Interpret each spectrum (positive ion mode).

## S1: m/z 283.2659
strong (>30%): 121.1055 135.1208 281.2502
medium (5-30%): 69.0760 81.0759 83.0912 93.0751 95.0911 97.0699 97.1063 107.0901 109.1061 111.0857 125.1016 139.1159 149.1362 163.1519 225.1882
Best ion formula, uncertain: C18H35O2+. Some main peaks are unassigned, so the spectrum may be mixed. It comes off at 7.3 min.

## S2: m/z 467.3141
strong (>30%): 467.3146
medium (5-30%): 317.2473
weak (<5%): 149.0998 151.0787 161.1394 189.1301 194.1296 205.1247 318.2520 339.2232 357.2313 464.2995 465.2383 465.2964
Best ion formula, uncertain: C28H44NaO4+. A better scan would help confirm this. It comes off at 7.3 min.

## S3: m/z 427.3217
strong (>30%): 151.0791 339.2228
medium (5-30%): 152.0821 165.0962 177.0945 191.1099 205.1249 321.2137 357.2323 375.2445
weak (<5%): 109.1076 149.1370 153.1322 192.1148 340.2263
Ion C28H43O3+, likely [M+H]+ of C28H42O3; structure open. Some main peaks are unassigned, so the spectrum may be mixed. It comes off at 7.3 min.

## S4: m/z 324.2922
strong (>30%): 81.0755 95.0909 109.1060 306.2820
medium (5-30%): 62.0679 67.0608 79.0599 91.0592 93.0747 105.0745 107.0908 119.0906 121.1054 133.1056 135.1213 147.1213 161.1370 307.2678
Losses from the precursor: H2O to 306.2820. The ion is C20H38NO2+. A better scan would help confirm this. Some main peaks are unassigned, so the spectrum may be mixed. It comes off at 7.3 min.

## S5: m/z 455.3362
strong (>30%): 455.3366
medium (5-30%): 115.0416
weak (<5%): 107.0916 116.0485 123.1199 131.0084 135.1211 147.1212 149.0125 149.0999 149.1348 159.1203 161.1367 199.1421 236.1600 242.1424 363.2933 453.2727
Best ion formula, uncertain: C24H48NaO6+. A better scan would help confirm this. It comes off at 7.3 min.

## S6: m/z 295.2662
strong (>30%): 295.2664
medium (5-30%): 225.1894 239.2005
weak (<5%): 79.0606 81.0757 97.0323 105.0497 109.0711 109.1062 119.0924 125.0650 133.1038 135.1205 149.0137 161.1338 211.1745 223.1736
Best ion formula, uncertain: C19H35O2+. A better scan would help confirm this. It comes off at 7.4 min.

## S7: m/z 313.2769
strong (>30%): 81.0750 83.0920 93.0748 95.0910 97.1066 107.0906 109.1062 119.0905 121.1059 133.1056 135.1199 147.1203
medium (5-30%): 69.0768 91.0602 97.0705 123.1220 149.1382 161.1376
Best ion formula, uncertain: C19H37O3+. A better scan would help confirm this. Some main peaks are unassigned, so the spectrum may be mixed. It comes off at 7.7 min.

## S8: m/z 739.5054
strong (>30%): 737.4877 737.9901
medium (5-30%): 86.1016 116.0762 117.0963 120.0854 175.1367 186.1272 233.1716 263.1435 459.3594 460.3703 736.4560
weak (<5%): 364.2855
Best ion formula, uncertain: C42H67N4O7+. A better scan would help confirm this. It comes off at 7.9 min.

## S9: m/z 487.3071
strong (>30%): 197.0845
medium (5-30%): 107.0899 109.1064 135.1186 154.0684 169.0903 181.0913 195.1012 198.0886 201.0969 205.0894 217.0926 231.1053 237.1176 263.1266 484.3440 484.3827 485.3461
Best ion formula, uncertain: C29H43O6+. Some main peaks are unassigned, so the spectrum may be mixed. It comes off at 8.0 min.

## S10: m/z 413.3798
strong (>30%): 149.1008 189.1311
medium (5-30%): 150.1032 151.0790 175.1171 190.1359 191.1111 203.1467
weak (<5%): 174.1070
Best ion formula, uncertain: C29H49O+. A better scan would help confirm this. Some main peaks are unassigned, so the spectrum may be mixed. It comes off at 8.0 min.

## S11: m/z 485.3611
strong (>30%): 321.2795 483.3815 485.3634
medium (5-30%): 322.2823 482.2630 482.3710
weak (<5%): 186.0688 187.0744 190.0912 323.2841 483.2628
The ion is C29H50NaO4+. Another ion of the same compound would help confirm this. It comes off at 8.1 min.

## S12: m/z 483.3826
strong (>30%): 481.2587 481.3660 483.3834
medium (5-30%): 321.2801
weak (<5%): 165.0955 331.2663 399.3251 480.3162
Best ion formula, uncertain: C30H52NaO3+. A better scan would help confirm this. It comes off at 8.1 min.

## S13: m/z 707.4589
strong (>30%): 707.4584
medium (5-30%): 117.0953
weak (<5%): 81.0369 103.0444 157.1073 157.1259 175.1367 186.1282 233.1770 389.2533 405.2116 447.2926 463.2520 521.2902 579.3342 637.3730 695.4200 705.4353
Best ion formula, uncertain: C34H68NaO13+. A better scan would help confirm this. It comes off at 8.2 min.

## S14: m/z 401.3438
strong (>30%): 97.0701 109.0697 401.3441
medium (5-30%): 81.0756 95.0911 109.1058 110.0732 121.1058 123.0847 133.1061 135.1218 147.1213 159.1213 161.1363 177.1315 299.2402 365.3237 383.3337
Losses from the precursor: H2O to 383.3337. Ion C27H45O2+, likely [M+H]+ of C27H44O2; structure open. Some main peaks are unassigned, so the spectrum may be mixed. It comes off at 8.2 min.

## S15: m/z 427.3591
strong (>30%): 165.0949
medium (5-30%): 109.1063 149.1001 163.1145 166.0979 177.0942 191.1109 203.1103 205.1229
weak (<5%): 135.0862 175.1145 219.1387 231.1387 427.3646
The ion is C29H47O2+. A better scan would help confirm this. Some main peaks are unassigned, so the spectrum may be mixed. It comes off at 8.3 min.

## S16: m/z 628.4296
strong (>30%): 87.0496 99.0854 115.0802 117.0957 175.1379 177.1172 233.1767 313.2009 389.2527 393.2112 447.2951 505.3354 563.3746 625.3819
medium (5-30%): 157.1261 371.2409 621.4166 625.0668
Reads as siloxane background ion. A better scan would help confirm this. It comes off at 9.0 min.

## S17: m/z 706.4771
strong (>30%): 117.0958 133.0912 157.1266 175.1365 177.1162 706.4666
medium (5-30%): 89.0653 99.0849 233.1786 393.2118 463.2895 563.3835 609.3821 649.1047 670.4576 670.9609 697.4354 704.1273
Losses from the precursor: 2 H2O to 670.4576. Best ion formula, uncertain: C36H68NO12+. This spectrum alone may not be enough to confirm it. It comes off at 9.0 min.

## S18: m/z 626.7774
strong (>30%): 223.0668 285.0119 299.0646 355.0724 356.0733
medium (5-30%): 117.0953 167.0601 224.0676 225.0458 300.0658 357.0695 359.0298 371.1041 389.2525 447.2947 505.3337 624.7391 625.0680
Reads as siloxane background ion. It comes off at 9.1 min.

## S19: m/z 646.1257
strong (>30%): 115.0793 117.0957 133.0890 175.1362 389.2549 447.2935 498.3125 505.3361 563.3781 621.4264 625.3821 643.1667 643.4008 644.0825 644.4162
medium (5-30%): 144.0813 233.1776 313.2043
Low-mass fragments fit 144.0813 C10H10N+. No confident formula. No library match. It comes off at 9.2 min.

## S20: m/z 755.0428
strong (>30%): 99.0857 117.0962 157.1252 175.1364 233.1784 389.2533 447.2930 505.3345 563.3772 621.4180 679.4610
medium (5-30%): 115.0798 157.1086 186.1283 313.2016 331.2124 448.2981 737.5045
Low-mass fragments fit 157.1086 C6H13N4O+. No confident formula. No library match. It comes off at 9.4 min.

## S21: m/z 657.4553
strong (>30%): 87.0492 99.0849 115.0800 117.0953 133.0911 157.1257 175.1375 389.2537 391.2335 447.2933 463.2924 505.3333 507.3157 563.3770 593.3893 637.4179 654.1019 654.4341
Best ion formula, uncertain: C34H66NaO10+. This spectrum alone may not be enough to confirm it. Some main peaks are unassigned, so the spectrum may be mixed. It comes off at 9.6 min.

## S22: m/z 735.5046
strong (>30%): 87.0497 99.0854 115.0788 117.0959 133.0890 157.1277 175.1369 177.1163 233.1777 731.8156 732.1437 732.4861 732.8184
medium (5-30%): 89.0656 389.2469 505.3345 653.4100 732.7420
No confident formula. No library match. It comes off at 9.6 min.

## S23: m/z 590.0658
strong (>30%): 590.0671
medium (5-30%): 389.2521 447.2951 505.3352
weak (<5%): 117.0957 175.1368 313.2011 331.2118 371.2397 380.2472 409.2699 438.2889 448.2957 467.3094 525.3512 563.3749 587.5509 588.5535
Reads as inorganic or metal-containing ion. A better scan would help confirm this. It comes off at 10.1 min.

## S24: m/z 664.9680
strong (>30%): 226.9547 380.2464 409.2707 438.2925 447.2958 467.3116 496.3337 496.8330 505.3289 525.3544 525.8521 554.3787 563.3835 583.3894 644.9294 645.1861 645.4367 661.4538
Reads as inorganic or metal-containing ion. A better scan would help confirm this. It comes off at 11.9 min.

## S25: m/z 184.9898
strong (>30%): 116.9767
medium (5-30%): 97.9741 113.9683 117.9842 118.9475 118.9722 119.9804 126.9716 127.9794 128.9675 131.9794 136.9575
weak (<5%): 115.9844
Reads as inorganic or metal-containing ion. It comes off at 12.4 min.

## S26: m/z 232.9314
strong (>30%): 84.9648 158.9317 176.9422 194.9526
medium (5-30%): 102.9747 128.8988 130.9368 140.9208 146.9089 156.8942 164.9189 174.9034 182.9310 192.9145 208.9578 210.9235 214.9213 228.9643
Reads as inorganic or metal-containing ion. It comes off at 12.5 min.

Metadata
Sample origin: Mus musculus
Acquired on: impact
Study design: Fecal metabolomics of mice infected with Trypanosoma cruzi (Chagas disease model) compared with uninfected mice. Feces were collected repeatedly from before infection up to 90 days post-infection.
This injection: latitude and longitude as deposited: 32.84 N, 117.26 W; material: feces; extract: 50% methanol; method: LC-MS C18 positive ESI, maXis Impact; infection phase: post; time: day 49 post-infection; health: Chagas disease (infected); treatment: Trypanosoma cruzi infection (CL+Luc)
